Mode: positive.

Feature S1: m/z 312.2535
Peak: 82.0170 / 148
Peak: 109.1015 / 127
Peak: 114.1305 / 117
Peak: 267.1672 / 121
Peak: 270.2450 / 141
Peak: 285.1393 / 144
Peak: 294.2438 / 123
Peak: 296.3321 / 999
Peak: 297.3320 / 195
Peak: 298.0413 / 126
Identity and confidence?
Ion formula probably C18H34NO3+. Much of the strong signal is not assigned to this ion. Eluted at 407 s.

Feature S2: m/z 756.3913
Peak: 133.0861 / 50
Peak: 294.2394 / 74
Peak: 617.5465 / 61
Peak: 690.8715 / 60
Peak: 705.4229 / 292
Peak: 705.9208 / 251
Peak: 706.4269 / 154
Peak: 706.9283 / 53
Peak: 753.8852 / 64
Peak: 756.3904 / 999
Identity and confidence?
Fragments with one fitting formula: 133.0861 C6H13O3+. No formula scored well. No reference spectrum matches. Eluted at 409 s.

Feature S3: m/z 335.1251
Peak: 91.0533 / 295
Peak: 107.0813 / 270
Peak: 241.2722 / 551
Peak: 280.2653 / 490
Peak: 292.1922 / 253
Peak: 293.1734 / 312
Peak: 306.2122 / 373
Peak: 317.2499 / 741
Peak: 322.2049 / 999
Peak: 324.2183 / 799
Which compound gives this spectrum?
Fragments with one fitting formula: 107.0813 C3H11N2O2+, 91.0533 C7H7+. No formula scored well. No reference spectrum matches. Eluted at 417 s.

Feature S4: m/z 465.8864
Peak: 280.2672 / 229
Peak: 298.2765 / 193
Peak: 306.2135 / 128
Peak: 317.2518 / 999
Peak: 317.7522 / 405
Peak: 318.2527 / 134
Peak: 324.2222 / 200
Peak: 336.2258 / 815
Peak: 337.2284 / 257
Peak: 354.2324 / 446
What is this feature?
No formula scored well. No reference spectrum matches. Eluted at 420 s.

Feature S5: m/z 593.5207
Peak: 298.2747 / 59 = C18H36NO2+
Peak: 308.2562 / 999
Peak: 309.2592 / 192
Annotation?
C34H70N2NaO4+; most likely C17H35NO2 as [2M+Na]+. No structure assigned. Another ion of the same compound would help confirm this. Estimated probability 0.79. Eluted at 426 s.

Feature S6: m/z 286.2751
Peak: 77.0393 / 62 = C6H5+
Peak: 81.0686 / 155
Peak: 95.0848 / 189 = C7H11+ loss of C10H25NO2
Peak: 97.0998 / 91
Peak: 109.1009 / 169 = C8H13+ loss of C9H23NO2
Peak: 129.0657 / 61
Peak: 268.2638 / 999 = C17H34NO+ loss of H2O
Peak: 269.2496 / 461
Peak: 270.2514 / 126
Peak: 286.2718 / 47 = C17H36NO2+ precursor
Which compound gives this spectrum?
[M+H]+ of C17H35NO2; a weak lead is Pentadecanoyl Ethanolamide, CCCCCCCCCCCCCCC(=O)NCCO or something close to it. Estimated probability 0.58. Eluted at 427 s.

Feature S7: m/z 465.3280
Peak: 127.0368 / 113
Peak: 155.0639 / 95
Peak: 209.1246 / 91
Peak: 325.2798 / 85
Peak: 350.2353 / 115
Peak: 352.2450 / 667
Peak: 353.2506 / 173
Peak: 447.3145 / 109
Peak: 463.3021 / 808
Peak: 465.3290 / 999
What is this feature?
No formula scored well. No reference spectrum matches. Eluted at 437 s.

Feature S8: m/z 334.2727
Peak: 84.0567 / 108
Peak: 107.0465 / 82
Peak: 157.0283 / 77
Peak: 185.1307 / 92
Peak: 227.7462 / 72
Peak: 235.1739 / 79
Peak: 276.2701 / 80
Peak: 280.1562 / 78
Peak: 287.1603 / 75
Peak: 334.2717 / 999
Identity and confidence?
Ion formula probably C19H37NNaO2+. Another ion of the same compound would help confirm this. Eluted at 443 s.

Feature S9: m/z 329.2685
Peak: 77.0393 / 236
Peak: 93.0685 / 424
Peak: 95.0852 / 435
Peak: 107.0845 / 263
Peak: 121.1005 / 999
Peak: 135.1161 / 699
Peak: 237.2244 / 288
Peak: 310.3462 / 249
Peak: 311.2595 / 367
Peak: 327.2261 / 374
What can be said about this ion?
A weak lead: MG 16:1, C19H36O4, [M+H]+. Eluted at 445 s.

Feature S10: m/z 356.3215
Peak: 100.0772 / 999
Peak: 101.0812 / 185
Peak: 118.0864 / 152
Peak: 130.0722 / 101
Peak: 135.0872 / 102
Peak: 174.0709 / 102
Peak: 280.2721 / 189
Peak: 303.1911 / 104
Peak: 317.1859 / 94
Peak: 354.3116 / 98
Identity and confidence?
Fragments with one fitting formula: 118.0864 C5H12NO2+. No formula scored well. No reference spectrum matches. Eluted at 460 s.

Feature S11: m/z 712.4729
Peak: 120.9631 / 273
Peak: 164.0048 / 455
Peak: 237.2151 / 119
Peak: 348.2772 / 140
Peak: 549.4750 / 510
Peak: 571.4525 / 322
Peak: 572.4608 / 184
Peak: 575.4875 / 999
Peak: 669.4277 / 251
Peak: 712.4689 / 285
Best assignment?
Precursor loses C2H8NO4P to 571.4525. No formula scored well. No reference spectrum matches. Eluted at 464 s.

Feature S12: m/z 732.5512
Peak: 123.1169 / 78 = C9H15+
Peak: 184.0741 / 87 = C5H15NO4P+
Peak: 185.9893 / 73
Peak: 239.2388 / 79
Peak: 279.2684 / 76 = C19H35O+
Peak: 322.3101 / 104 = C21H40NO+
Peak: 348.2864 / 73
Peak: 478.2277 / 109
Peak: 591.5339 / 999 = C38H71O4+ loss of C2H8NO4P
Peak: 592.5352 / 537
Identity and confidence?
Ion formula probably C40H79NO8P+. Likely class: Glycerophospholipids. Estimated probability 0.88. Eluted at 465 s.

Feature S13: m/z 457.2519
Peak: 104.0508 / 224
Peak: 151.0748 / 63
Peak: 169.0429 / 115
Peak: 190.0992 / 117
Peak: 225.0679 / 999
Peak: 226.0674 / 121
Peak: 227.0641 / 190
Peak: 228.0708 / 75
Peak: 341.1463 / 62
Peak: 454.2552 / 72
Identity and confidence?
No formula scored well. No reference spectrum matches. Eluted at 467 s.

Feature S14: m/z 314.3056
Peak: 95.0844 / 131 = C7H11+
Peak: 109.0984 / 97
Peak: 123.0834 / 80
Peak: 123.1165 / 141 = C9H15+ loss of C10H25NO2
Peak: 149.0607 / 85
Peak: 296.2950 / 999 = C19H38NO+ loss of H2O
Peak: 296.3290 / 201
Peak: 297.2803 / 531 = C19H37O2+ loss of NH3
Peak: 298.0497 / 73
Peak: 314.3073 / 91 = C19H40NO2+ precursor
Identity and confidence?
[M+H]+ of C19H39NO2; a weak lead is Heptadecanoyl Ethanolamide, CCCCCCCCCCCCCCCCC(=O)NCCO or something close to it. Estimated probability 0.58. Eluted at 469 s.
Possible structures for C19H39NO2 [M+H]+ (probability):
- 0.15 Heptadecanoyl Ethanolamide, CCCCCCCCCCCCCCCCC(=O)NCCO
- 0.85 none of these

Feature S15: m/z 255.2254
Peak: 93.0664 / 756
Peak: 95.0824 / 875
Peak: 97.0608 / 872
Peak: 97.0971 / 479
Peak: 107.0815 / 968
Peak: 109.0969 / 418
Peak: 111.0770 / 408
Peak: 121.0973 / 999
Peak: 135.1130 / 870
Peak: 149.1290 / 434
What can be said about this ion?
No formula scored well. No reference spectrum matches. Eluted at 473 s.

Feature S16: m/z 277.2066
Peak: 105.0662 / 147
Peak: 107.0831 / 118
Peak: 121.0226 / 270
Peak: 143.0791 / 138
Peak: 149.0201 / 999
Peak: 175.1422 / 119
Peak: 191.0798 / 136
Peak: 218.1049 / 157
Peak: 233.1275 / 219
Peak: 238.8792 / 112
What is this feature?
No formula scored well. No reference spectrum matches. Eluted at 473 s.

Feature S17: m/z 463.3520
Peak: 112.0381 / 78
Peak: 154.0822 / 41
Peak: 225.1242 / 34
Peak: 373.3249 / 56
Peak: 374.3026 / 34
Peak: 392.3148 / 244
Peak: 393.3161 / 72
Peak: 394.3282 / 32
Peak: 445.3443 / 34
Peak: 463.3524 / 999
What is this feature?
No formula scored well. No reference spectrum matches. Eluted at 482 s.

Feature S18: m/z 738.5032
Peak: 164.0071 / 999 = C2H8NNaO4P+
Peak: 575.4998 / 386
Peak: 597.4836 / 406 = C37H66NaO4+ loss of C2H8NO4P
Peak: 598.4865 / 182
Peak: 599.5046 / 220
Peak: 695.4617 / 211 = C37H69NaO8P+ loss of C2H5N
Peak: 696.4691 / 166
Peak: 735.4745 / 169
Peak: 736.5238 / 168
Peak: 738.5084 / 225 = C39H74NNaO8P+ precursor
Best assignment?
Likely the lipid PE 34:2 (C39H74NO8P, [M+Na]+). Estimated probability 0.75. Eluted at 490 s.

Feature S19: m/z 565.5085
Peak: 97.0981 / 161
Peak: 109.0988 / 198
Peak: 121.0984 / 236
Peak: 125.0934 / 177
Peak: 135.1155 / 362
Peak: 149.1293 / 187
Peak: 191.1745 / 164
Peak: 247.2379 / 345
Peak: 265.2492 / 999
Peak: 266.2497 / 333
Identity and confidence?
No formula scored well. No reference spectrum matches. Eluted at 511 s.

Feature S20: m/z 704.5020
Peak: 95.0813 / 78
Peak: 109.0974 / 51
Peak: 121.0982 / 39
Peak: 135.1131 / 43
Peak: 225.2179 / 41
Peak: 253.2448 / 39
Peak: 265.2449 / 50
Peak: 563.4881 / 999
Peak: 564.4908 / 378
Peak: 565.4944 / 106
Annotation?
Ion formula probably C41H71NO6P+. Eluted at 512 s.

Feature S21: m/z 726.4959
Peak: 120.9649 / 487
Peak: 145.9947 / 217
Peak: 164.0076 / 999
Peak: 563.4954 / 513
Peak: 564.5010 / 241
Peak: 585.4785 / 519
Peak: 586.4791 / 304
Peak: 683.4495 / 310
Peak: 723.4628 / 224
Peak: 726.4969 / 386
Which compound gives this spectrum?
Precursor loses C2H8NO4P to 585.4785. No formula scored well. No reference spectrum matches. Eluted at 515 s.

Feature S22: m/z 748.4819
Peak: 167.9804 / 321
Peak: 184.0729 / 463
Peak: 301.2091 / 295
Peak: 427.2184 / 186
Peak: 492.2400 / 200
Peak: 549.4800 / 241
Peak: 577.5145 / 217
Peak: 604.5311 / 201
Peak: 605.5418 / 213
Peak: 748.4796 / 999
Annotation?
No formula scored well. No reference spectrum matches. Eluted at 529 s.

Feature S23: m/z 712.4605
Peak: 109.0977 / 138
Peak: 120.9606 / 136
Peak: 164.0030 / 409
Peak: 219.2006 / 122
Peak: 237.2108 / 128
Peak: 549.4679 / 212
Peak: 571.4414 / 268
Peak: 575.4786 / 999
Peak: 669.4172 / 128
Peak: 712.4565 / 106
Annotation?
Precursor loses C2H8NO4P to 571.4414. No formula scored well. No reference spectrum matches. Eluted at 532 s.

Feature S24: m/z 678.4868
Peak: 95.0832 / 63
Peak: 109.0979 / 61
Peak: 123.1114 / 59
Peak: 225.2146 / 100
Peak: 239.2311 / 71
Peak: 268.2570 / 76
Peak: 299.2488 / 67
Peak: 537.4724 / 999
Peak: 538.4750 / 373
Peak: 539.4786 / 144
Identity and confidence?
Ion formula probably C39H69NO6P+. Eluted at 536 s.

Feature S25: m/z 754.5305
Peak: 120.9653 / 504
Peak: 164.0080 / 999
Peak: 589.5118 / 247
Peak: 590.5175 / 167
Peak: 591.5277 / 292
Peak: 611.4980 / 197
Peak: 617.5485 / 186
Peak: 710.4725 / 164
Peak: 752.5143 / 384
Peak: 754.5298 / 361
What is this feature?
No formula scored well. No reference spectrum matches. Eluted at 539 s.

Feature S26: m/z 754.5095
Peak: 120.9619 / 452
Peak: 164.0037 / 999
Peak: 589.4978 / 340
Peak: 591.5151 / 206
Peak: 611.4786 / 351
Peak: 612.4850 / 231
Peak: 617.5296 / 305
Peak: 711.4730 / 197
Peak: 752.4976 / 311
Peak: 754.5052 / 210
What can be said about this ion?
No formula scored well. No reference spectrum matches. Eluted at 541 s.

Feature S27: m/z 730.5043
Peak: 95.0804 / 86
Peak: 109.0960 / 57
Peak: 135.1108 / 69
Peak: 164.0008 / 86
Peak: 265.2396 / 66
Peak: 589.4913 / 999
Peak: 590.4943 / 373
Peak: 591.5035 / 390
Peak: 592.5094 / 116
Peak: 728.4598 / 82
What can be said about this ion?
Ion formula probably C39H73NO9P+. Eluted at 549 s.

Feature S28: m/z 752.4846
Peak: 120.9601 / 530
Peak: 164.0012 / 999
Peak: 589.4927 / 378 = C34H70O5P+ loss of C5H2NNaO4
Peak: 590.4924 / 303
Peak: 611.4722 / 732
Peak: 612.4714 / 195
Peak: 613.4897 / 194
Peak: 709.4439 / 250 = C37H67NaO9P+ loss of C2H5N
Peak: 749.4545 / 218
Peak: 752.4877 / 322 = C39H72NNaO9P+ precursor
Which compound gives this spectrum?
Likely the lipid PE 34:3;O (C39H72NO9P, [M+Na]+). Another ion of the same compound would help confirm this. Estimated probability 0.70. Eluted at 550 s.

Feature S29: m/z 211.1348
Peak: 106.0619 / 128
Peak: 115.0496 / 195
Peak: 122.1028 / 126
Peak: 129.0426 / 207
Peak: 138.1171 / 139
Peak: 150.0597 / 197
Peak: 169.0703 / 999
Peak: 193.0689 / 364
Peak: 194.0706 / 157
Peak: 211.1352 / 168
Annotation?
No formula scored well. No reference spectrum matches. Eluted at 550 s.

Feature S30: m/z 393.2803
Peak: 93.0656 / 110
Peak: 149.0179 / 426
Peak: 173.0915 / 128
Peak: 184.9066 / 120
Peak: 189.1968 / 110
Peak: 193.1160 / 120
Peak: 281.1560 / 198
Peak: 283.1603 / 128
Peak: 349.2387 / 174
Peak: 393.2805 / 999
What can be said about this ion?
Fragments with one fitting formula: 173.0915 C7H13N2O3+. No formula scored well. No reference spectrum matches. Eluted at 551 s.

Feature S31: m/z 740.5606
Peak: 120.9731 / 517
Peak: 164.0179 / 999
Peak: 577.5511 / 644
Peak: 578.5519 / 217
Peak: 599.5334 / 493 = C38H72NaO3+ loss of C2H8NO4P
Peak: 600.5357 / 206
Peak: 603.5664 / 307 = C38H76NaO3+ loss of C2H4NO4P
Peak: 697.5148 / 282 = C38H75NaO7P+ loss of C2H5N
Peak: 698.5228 / 147
Peak: 740.5603 / 610 = C40H80NNaO7P+ precursor
Best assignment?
Ion formula probably C40H80NNaO7P+. Estimated probability 0.77. Eluted at 558 s.

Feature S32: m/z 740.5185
Peak: 120.9662 / 395
Peak: 164.0084 / 999 = C2H8NNaO4P+
Peak: 577.5161 / 372
Peak: 578.5168 / 210
Peak: 599.4987 / 537 = C37H68NaO4+ loss of C2H8NO4P
Peak: 600.5061 / 247 = C33H72NNaO4P+ loss of C6H4O4
Peak: 603.5336 / 336 = C37H72NaO4+ loss of C2H4NO4P
Peak: 697.4757 / 293 = C37H71NaO8P+ loss of C2H5N
Peak: 698.4811 / 154
Peak: 740.5162 / 532 = C39H76NNaO8P+ precursor
Identity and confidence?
C39H76NNaO8P+; most likely C39H76NO8P as [M+Na]+. No structure assigned. Likely class: Glycerophospholipids. Estimated probability 0.87. Eluted at 559 s.

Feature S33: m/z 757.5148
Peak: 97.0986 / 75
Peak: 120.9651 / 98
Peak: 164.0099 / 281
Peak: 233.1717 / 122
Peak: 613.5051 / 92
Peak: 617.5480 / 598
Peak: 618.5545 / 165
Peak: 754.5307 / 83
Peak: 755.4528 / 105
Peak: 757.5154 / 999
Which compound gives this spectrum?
No formula scored well. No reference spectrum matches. Eluted at 560 s.

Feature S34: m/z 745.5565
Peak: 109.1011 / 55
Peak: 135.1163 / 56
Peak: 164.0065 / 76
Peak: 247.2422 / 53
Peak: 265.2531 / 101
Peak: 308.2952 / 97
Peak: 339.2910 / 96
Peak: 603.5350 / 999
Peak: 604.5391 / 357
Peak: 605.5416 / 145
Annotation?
Fragments with one fitting formula: 135.1163 C10H15+, 109.1011 C8H13+. No formula scored well. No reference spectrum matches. Eluted at 561 s.

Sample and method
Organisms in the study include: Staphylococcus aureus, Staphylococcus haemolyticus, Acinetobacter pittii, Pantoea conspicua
MS platform: maXis
Preparation in this study: 50% MeOH extraction of bacterial isolates; C18 reversed-phase UHPLC, Bruker maXis Impact QTOF, positive mode LC-MS/MS, 5 uL injection.
Method: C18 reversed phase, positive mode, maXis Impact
Material: bacterial isolate extract
Extract: 50% methanol
Project: Metabolome vs Metagenome Project
MassIVE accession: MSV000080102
